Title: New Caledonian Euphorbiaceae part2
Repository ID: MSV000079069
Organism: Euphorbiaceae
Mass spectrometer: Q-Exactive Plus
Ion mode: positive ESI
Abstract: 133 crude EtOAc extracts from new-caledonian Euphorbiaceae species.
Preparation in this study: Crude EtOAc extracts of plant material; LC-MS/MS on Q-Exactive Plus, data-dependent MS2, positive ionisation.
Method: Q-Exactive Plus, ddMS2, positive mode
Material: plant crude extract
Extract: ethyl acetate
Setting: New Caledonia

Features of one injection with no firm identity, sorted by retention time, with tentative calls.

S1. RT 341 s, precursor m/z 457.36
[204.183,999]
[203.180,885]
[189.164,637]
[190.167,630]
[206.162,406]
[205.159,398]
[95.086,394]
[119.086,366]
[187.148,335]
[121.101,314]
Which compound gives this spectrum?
Low-mass fragments fit 119.086 C9H11+, 95.086 C7H11+.

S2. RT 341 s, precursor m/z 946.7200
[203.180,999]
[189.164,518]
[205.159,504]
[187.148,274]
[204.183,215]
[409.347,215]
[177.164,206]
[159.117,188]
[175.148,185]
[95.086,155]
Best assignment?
Composition C60H97O8+; not identified further. What was isolated is the M+1 isotope of that ion.

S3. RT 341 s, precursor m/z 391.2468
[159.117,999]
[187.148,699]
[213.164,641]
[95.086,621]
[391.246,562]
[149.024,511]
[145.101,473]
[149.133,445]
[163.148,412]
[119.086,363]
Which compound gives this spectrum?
Low-mass fragments fit 163.148 C12H19+, 159.117 C12H15+, 149.133 C11H17+, 145.101 C11H13+, 119.086 C9H11+, 95.086 C7H11+.

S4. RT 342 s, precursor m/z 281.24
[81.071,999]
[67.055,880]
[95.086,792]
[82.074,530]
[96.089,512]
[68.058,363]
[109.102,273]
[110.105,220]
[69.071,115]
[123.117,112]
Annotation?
Low-mass fragments fit 81.071 C6H9+, 69.071 C5H9+, 67.055 C5H7+.

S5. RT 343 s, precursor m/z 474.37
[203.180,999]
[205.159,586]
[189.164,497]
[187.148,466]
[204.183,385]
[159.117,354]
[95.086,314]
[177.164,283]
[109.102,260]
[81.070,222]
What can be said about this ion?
Low-mass fragments fit 159.117 C12H15+, 109.102 C8H13+, 95.086 C7H11+, 81.070 C6H9+.

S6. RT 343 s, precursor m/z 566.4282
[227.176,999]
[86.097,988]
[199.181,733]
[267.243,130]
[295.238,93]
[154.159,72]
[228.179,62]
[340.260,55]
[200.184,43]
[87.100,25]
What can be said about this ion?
Low-mass fragments fit 154.159 C10H20N+, 86.097 C5H12N+.

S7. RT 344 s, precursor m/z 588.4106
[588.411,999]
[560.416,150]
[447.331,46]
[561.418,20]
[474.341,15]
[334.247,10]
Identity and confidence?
Not annotated.

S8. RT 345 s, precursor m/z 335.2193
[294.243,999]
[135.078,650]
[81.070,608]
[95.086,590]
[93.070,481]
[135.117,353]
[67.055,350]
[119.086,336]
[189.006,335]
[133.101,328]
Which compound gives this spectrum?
Low-mass fragments fit 135.117 C10H15+, 119.086 C9H11+, 95.086 C7H11+, 93.070 C7H9+, 81.070 C6H9+, 67.055 C5H7+.

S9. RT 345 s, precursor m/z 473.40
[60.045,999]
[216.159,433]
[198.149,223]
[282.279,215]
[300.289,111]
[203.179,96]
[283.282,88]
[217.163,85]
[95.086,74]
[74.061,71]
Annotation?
Low-mass fragments fit 95.086 C7H11+, 74.061 C3H8NO+, 60.045 C2H6NO+.

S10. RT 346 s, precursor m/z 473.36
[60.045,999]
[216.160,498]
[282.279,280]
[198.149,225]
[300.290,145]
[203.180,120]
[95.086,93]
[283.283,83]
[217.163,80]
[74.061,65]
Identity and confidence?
Low-mass fragments fit 95.086 C7H11+, 74.061 C3H8NO+, 60.045 C2H6NO+.

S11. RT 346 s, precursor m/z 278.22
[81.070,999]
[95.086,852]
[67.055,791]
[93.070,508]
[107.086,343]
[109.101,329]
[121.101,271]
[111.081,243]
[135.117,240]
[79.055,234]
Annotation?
Ion formula probably C18H29O2+. What was isolated is the M+1 isotope of that ion.

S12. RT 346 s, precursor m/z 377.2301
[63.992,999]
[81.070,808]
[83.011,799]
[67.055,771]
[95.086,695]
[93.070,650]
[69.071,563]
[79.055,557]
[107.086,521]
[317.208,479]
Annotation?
Low-mass fragments fit 107.086 C8H11+, 95.086 C7H11+, 93.070 C7H9+, 81.070 C6H9+, 79.055 C6H7+, 69.071 C5H9+, 67.055 C5H7+.

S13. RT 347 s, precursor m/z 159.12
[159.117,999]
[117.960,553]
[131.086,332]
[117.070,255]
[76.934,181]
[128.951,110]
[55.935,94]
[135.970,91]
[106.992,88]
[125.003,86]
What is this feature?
Unassigned.

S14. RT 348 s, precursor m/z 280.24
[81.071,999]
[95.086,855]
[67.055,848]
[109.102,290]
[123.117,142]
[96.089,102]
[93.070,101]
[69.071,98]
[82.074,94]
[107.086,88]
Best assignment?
Low-mass fragments fit 123.117 C9H15+, 109.102 C8H13+, 107.086 C8H11+, 95.086 C7H11+, 93.070 C7H9+, 81.071 C6H9+, 69.071 C5H9+, 67.055 C5H7+.

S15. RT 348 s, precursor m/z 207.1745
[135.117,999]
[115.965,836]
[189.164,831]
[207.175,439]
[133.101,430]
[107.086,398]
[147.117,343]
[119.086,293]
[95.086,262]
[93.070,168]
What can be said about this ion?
Low-mass fragments fit 147.117 C11H15+, 135.117 C10H15+, 119.086 C9H11+, 107.086 C8H11+, 95.086 C7H11+, 93.070 C7H9+.

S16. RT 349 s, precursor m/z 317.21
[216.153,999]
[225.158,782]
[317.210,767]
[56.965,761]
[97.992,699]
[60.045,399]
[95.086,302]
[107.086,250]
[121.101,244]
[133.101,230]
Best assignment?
Low-mass fragments fit 107.086 C8H11+, 95.086 C7H11+, 60.045 C2H6NO+.

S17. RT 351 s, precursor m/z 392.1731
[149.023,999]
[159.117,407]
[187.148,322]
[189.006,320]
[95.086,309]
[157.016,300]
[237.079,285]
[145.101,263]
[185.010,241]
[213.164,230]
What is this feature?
Reads as calcium adduct ion (CaC17H28N4O4+). A better scan would help confirm this.

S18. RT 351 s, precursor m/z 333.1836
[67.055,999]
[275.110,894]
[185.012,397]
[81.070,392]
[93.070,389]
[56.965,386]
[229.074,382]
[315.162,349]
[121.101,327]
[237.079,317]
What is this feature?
Low-mass fragments fit 93.070 C7H9+, 81.070 C6H9+, 67.055 C5H7+.

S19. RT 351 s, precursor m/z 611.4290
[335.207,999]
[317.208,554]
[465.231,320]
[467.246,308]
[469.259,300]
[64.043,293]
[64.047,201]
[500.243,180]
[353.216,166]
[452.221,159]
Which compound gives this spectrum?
Not annotated.

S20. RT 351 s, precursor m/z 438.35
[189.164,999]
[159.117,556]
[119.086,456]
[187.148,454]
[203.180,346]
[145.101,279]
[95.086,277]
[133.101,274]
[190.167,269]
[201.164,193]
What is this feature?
Low-mass fragments fit 159.117 C12H15+, 145.101 C11H13+, 119.086 C9H11+, 95.086 C7H11+.

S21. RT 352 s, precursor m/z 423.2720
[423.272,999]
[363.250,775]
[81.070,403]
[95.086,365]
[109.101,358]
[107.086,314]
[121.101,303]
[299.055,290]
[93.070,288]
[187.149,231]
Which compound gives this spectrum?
Low-mass fragments fit 109.101 C8H13+, 107.086 C8H11+, 95.086 C7H11+, 93.070 C7H9+, 81.070 C6H9+.

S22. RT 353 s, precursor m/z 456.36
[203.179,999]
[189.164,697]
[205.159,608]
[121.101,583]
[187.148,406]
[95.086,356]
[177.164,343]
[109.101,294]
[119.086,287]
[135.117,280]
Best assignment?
Low-mass fragments fit 135.117 C10H15+, 119.086 C9H11+, 109.101 C8H13+, 95.086 C7H11+.

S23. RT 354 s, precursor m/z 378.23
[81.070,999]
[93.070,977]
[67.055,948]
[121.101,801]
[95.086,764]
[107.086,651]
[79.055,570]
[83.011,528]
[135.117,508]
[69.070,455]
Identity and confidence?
Low-mass fragments fit 135.117 C10H15+, 107.086 C8H11+, 95.086 C7H11+, 93.070 C7H9+, 81.070 C6H9+, 79.055 C6H7+, 69.070 C5H9+, 67.055 C5H7+.

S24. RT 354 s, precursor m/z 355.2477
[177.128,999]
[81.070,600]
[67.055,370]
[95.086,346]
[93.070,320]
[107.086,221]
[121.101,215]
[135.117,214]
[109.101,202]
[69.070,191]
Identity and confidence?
Low-mass fragments fit 135.117 C10H15+, 109.101 C8H13+, 107.086 C8H11+, 95.086 C7H11+, 93.070 C7H9+, 81.070 C6H9+, 69.070 C5H9+, 67.055 C5H7+.

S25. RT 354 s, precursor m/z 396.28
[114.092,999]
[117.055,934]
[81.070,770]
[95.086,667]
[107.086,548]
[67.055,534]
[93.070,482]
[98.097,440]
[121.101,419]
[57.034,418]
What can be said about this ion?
Low-mass fragments fit 117.055 C5H9O3+, 107.086 C8H11+, 98.097 C6H12N+, 95.086 C7H11+, 93.070 C7H9+, 81.070 C6H9+, 67.055 C5H7+, 57.034 C3H5O+.

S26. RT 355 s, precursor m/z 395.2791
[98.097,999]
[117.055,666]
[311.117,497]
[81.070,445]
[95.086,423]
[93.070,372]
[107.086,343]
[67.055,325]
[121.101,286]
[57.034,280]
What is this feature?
Low-mass fragments fit 117.055 C5H9O3+, 107.086 C8H11+, 98.097 C6H12N+, 95.086 C7H11+, 93.070 C7H9+, 81.070 C6H9+, 67.055 C5H7+, 57.034 C3H5O+.

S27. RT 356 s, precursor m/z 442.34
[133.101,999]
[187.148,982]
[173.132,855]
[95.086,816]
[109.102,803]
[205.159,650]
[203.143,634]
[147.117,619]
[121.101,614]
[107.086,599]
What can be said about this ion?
Composition C29H45O3+; not identified further. What was isolated is the M+1 isotope of that ion.

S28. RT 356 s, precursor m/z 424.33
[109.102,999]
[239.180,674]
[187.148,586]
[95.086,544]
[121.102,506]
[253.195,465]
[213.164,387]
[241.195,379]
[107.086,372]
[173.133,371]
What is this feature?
Low-mass fragments fit 173.133 C13H17+, 109.102 C8H13+, 107.086 C8H11+, 95.086 C7H11+.

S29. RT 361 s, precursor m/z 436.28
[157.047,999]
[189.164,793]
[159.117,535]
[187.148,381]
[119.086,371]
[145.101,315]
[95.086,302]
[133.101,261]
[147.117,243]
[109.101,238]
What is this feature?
Low-mass fragments fit 159.117 C12H15+, 147.117 C11H15+, 145.101 C11H13+, 119.086 C9H11+, 109.101 C8H13+, 95.086 C7H11+.

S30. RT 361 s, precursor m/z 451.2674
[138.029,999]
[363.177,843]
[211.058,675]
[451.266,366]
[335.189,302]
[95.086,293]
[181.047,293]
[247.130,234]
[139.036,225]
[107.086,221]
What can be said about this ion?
Low-mass fragments fit 107.086 C8H11+, 95.086 C7H11+.

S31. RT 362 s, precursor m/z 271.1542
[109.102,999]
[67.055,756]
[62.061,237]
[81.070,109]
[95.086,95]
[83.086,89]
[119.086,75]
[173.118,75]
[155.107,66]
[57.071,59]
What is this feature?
Low-mass fragments fit 173.118 C9H17O3+, 119.086 C9H11+, 109.102 C8H13+, 95.086 C7H11+, 83.086 C6H11+, 81.070 C6H9+, 67.055 C5H7+, 62.061 C2H8NO+, 57.071 C4H9+.

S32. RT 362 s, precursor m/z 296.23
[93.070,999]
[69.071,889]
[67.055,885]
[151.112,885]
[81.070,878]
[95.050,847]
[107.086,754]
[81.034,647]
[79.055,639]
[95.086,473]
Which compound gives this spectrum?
A weak lead: FA 18:3;O, C18H30O3, [M+H]+. What was isolated is the M+1 isotope of that ion.

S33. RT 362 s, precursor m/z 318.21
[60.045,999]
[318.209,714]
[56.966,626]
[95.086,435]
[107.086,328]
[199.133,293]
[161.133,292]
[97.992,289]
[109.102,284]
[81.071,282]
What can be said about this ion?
Low-mass fragments fit 109.102 C8H13+, 107.086 C8H11+, 95.086 C7H11+, 81.071 C6H9+, 60.045 C2H6NO+.

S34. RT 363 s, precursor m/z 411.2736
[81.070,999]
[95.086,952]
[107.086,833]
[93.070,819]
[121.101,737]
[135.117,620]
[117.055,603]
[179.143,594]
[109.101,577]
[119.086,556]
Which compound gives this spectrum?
Low-mass fragments fit 135.117 C10H15+, 119.086 C9H11+, 117.055 C5H9O3+, 109.101 C8H13+, 107.086 C8H11+, 95.086 C7H11+, 93.070 C7H9+, 81.070 C6H9+.
